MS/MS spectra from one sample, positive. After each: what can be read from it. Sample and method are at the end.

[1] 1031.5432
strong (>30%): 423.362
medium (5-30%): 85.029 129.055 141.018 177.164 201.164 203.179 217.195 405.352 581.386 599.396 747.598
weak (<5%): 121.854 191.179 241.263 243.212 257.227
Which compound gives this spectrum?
Likely formula C51H82O21 ([M+H]+, ion C51H83O21+). Eluted at 377 s.
Peak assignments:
599.396 C36H55O7+
581.386 C36H53O6+
423.362 C30H47O+
405.352 C30H45+
257.227 C19H29+
243.212 C18H27+
217.195 C16H25+
203.179 C15H23+
201.164 C15H21+
191.179 C14H23+
177.164 C13H21+
141.018 C6H5O4+
129.055 C6H9O3+
85.029 C4H5O2+

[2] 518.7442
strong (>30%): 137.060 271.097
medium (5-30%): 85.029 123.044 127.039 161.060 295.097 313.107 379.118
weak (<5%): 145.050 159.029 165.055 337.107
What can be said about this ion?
Low-mass fragments fit 127.039 C6H7O3+, 123.044 C7H7O2+, 85.029 C4H5O2+. Eluted at 357 s.

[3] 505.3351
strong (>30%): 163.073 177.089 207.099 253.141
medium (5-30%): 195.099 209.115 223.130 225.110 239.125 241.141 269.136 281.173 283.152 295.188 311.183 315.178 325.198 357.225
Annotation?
Tentative composition C22H45N6O7+. Eluted at 464 s.
Peak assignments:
357.225 C15H29N6O4+
325.198 C13H29N2O7+
315.178 C12H23N6O4+
269.136 C10H17N6O3+
225.110 C8H13N6O2+
209.115 C8H13N6O+
207.099 C8H11N6O+
195.099 C7H11N6O+
177.089 C7H9N6+
163.073 C6H7N6+

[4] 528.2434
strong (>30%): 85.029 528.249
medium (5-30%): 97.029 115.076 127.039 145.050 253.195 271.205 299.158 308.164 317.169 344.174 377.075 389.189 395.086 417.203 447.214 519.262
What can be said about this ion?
Low-mass fragments fit 145.050 C6H9O4+, 127.039 C6H7O3+, 115.076 C6H11O2+, 97.029 C5H5O2+, 85.029 C4H5O2+. Eluted at 301 s.

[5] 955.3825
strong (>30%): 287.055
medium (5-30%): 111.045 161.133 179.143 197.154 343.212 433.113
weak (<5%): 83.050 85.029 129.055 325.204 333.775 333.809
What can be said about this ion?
Low-mass fragments fit 161.133 C12H17+, 111.045 C6H7O2+. Eluted at 284 s.

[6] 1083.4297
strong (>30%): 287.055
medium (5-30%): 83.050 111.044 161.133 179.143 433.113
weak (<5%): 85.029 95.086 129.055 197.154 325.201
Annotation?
Low-mass fragments fit 161.133 C12H17+, 111.044 C6H7O2+, 83.050 C5H7O+. Eluted at 313 s.

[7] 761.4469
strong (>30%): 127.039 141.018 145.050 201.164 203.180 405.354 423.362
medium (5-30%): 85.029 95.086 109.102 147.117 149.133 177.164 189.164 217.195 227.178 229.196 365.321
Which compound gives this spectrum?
Tentative composition C42H65O12+. Eluted at 424 s.
Peak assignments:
423.362 C30H47O+
365.321 C27H41+
229.196 C17H25+
217.195 C16H25+
203.180 C15H23+
201.164 C15H21+
189.164 C14H21+
177.164 C13H21+
149.133 C11H17+
147.117 C11H15+
145.050 C6H9O4+
141.018 C6H5O4+
127.039 C6H7O3+
109.102 C8H13+
95.086 C7H11+
85.029 C4H5O2+

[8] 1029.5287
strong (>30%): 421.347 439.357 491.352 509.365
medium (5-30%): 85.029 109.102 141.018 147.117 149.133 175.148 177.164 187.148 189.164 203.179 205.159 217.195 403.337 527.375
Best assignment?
Likely Pisumsaponin I, CC1OC(OC2C(OC3C(OC4CCC5(C)C(CCC6(C)C5CC=C5C7CC(C)(C)CC(OC(=O)CC(=O)O)C7(C)CCC56C)C4(C)CO)OC(C(=O)O)C(O)C3O)OC(CO)C(O)C2O)C(O)C(O)C1O or a close isomer (C51H80O21, [M+H]+). Eluted at 352 s.
Peak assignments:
509.365 C33H49O4+
491.352 C33H47O3+
439.357 C30H47O2+
421.347 C30H45O+
403.337 C30H43+
217.195 C16H25+
205.159 C14H21O+
203.179 C15H23+
189.164 C14H21+
187.148 C14H19+
177.164 C13H21+
175.148 C13H19+
149.133 C11H17+
147.117 C11H15+
141.018 C6H5O4+
109.102 C8H13+
85.029 C4H5O2+

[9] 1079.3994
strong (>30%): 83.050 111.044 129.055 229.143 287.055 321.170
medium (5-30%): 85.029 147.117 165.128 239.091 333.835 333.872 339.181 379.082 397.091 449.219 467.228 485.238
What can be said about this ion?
Low-mass fragments fit 165.128 C11H17O+, 147.117 C11H15+, 129.055 C6H9O3+, 111.044 C6H7O2+, 85.029 C4H5O2+, 83.050 C5H7O+. Eluted at 345 s.

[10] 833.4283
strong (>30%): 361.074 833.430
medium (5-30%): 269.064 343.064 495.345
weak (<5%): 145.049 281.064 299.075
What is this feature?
[M+Na]+ of C42H66O15; a weak lead is CC1(C)CCC2(C(=O)O)CCC3(C)C(=CCC4C5(C)CCC(OC6OC(C(=O)O)C(O)C(O)C6OC6OC(CO)C(O)C(O)C6O)C(C)(CO)C5CCC43C)C2C1 or something close to it. Eluted at 362 s.
Possible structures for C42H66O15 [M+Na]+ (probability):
CC1(C)CCC2(C(=O)O)CCC3(C)C(=CCC4C5(C)CCC(OC6OC(C(=O)O)C(O)C(O)C6OC6OC(CO)C(O)C(O)C6O)C(C)(CO)C5CCC43C)C2C1: 14%
Azukisaponin III, CC1(C(=O)O)CCC2(C)CCC3(C)C(=CCC4C5(C)CCC(OC6OC(C(=O)O)C(O)C(O)C6OC6OC(CO)C(O)C(O)C6O)C(C)(CO)C5CCC43C)C2C1: 12%
CC1(C)CCC2(C(=O)O)C(O)CC3(C)C(=CCC4C5(C)CCC(OC6OC(C(=O)O)C(O)(C7OC(CO)C(O)C(O)C7O)C(O)C6O)C(C)(C)C5CCC43C)C2C1: 4%
something else: 70%
Peak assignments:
833.430 C42H66NaO15+ precursor
495.345 C30H48NaO4+
361.074 C12H18NaO11+
343.064 C12H16NaO10+
299.075 C11H16NaO8+
281.064 C11H14NaO7+
269.064 C10H14NaO7+

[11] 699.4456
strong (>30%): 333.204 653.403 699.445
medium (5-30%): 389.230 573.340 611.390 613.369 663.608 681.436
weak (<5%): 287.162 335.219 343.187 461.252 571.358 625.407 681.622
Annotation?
Tentative composition C39H64NaO9+. This scan alone may not settle the call. Eluted at 472 s.
Peak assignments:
699.445 C39H64NaO9+ precursor
681.436 C39H62NaO8+ (H2O lost)
653.403 C37H58NaO8+ (C2H6O lost)
573.340 C31H50NaO8+
389.230 C21H34NaO5+
333.204 C18H30NaO4+

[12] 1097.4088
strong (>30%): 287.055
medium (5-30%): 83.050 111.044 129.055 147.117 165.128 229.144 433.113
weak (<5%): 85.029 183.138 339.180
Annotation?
Tentative composition C56H62N6NaO16+. Another ion of the same compound would help confirm this. Eluted at 312 s.
Peak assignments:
165.128 C11H17O+
147.117 C11H15+
129.055 C6H9O3+
111.044 C6H7O2+
85.029 C4H5O2+
83.050 C5H7O+

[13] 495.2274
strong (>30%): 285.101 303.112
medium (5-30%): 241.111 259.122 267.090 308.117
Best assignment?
Not annotated. Eluted at 386 s.

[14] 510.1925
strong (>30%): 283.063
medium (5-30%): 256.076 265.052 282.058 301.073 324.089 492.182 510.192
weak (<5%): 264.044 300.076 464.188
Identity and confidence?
Neutral losses: H2O to 492.182. Eluted at 386 s.

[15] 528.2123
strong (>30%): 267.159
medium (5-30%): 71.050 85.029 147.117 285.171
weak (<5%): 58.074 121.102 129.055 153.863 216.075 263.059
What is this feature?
Low-mass fragments fit 147.117 C11H15+, 85.029 C4H5O2+. Eluted at 354 s.

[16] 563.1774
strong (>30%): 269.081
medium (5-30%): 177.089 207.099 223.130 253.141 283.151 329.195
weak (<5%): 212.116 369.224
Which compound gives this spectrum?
Likely formula C27H30O13 ([M+H]+, ion C27H31O13+). This scan alone may not settle the call. Eluted at 301 s.
Peak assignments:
269.081 C16H13O4+

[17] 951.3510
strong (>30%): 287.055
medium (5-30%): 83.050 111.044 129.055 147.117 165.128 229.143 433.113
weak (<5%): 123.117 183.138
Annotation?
Tentative composition C45H59O22+. Eluted at 327 s.
Peak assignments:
433.113 C21H21O10+
287.055 C15H11O6+
229.143 C12H21O4+
183.138 C11H19O2+
165.128 C11H17O+
147.117 C11H15+
129.055 C6H9O3+
111.044 C6H7O2+
83.050 C5H7O+

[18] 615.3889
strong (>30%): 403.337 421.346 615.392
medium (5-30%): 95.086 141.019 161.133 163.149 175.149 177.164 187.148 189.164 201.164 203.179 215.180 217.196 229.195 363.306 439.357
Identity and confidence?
Composition C36H55O8+; not identified further. Eluted at 352 s.
Peak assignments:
615.392 C36H55O8+ precursor
439.357 C30H47O2+
403.337 C30H43+
363.306 C27H39+
229.195 C17H25+
217.196 C16H25+
215.180 C16H23+
203.179 C15H23+
201.164 C15H21+
189.164 C14H21+
187.148 C14H19+
177.164 C13H21+
175.149 C13H19+
163.149 C12H19+
161.133 C12H17+
141.019 C6H5O4+
95.086 C7H11+

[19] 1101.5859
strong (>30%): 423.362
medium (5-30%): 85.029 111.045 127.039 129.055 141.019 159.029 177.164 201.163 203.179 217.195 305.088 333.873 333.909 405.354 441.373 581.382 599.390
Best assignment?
Tentative composition C55H89O22+. Eluted at 437 s.
Possible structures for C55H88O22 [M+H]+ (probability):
Ciwujianoside D1, CC(=O)OCC1OC(OCC2OC(OC(=O)C34CCC(C)(C)CC3C3=CCC5C6(C)CCC(OC7OCC(O)C(O)C7O)C(C)(C)C6CCC5(C)C3(C)CC4)C(O)C(O)C2O)C(O)C(O)C1OC1OC(C)C(O)C(O)C1O: 19%
COC1C(O)C(CO)OC(OC2C(O)COC(OC3C(C)OC(OC4C(OC5CCC6(C)C7CCC89C(=O)OC(C)(CC(CC(C)C)OC(C)=O)C8CCC9(C)C7=CCC6C5(C)C)OCC(O)C4O)C(O)C3O)C2O)C1O: 7%
something else: 74%
Peak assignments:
441.373 C30H49O2+
423.362 C30H47O+
305.088 C12H17O9+
217.195 C16H25+
203.179 C15H23+
177.164 C13H21+
159.029 C6H7O5+
141.019 C6H5O4+
129.055 C6H9O3+
127.039 C6H7O3+
111.045 C6H7O2+
85.029 C4H5O2+

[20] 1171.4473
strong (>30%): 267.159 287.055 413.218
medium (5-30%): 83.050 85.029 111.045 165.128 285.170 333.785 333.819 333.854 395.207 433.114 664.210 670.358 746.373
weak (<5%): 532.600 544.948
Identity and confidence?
[2M+H]+ of C30H35NO11; a weak lead is COc1ccc(-c2coc3cc(OC4OC(COC(=O)CC5CCNCC5)C(O)C(O)C4O)c(OC)cc3c2=O)cc1 or something close to it. Another ion of the same compound would help confirm this. Eluted at 304 s.
Peak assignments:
670.358 C37H52NO10+
664.210 C27H38NO18+
433.114 C21H21O10+
413.218 C21H33O8+
395.207 C21H31O7+
287.055 C15H11O6+
285.170 C15H25O5+
267.159 C15H23O4+
165.128 C11H17O+
111.045 C6H7O2+
85.029 C4H5O2+
83.050 C5H7O+

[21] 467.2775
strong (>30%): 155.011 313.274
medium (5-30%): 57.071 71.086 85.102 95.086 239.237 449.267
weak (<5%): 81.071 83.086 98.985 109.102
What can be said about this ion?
Tentative composition C22H44O8P+. Likely class: Glycerophospholipids. Eluted at 454 s.
Peak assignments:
449.267 C22H42O7P+ (H2O lost)
313.274 C19H37O3+
239.237 C16H31O+
155.011 C3H8O5P+
109.102 C8H13+
95.086 C7H11+
85.102 C6H13+
83.086 C6H11+
81.071 C6H9+
71.086 C5H11+
57.071 C4H9+

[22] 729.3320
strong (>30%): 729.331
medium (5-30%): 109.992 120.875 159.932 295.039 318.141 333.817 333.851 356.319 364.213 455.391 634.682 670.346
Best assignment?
Tentative composition C35H53O16+. Another ion of the same compound would help confirm this. Eluted at 328 s.

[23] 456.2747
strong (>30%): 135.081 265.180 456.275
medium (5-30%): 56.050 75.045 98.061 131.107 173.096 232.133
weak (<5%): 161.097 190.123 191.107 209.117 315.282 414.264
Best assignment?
Likely formula C27H37NO5 ([M+H]+, ion C27H38NO5+). Likely class: Benzene and substituted derivatives. Eluted at 487 s.
Peak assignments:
456.275 C27H38NO5+ precursor
265.180 C16H25O3+
232.133 C14H18NO2+
209.117 C12H17O3+
191.107 C12H15O2+
190.123 C12H16NO+
173.096 C12H13O+
161.097 C11H13O+
135.081 C9H11O+
131.107 C7H15O2+
98.061 C5H8NO+
75.045 C3H7O2+
56.050 C3H6N+

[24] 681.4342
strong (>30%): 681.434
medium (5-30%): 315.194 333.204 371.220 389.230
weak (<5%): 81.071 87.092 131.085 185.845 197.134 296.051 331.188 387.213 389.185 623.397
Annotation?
Tentative composition C39H62NaO8+. Eluted at 488 s.
Peak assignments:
681.434 C39H62NaO8+ precursor
389.230 C21H34NaO5+
371.220 C21H32NaO4+
333.204 C18H30NaO4+
315.194 C18H28NaO3+
131.085 C10H11+
81.071 C6H9+

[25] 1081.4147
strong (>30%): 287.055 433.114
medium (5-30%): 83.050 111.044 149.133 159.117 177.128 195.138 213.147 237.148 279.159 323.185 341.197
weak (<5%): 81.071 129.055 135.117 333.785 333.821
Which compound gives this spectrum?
Low-mass fragments fit 149.133 C11H17+, 111.044 C6H7O2+, 83.050 C5H7O+. Eluted at 289 s.

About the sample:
Organism: Melilotus officinalis
Acquired on: Orbitrap Fusion
Sample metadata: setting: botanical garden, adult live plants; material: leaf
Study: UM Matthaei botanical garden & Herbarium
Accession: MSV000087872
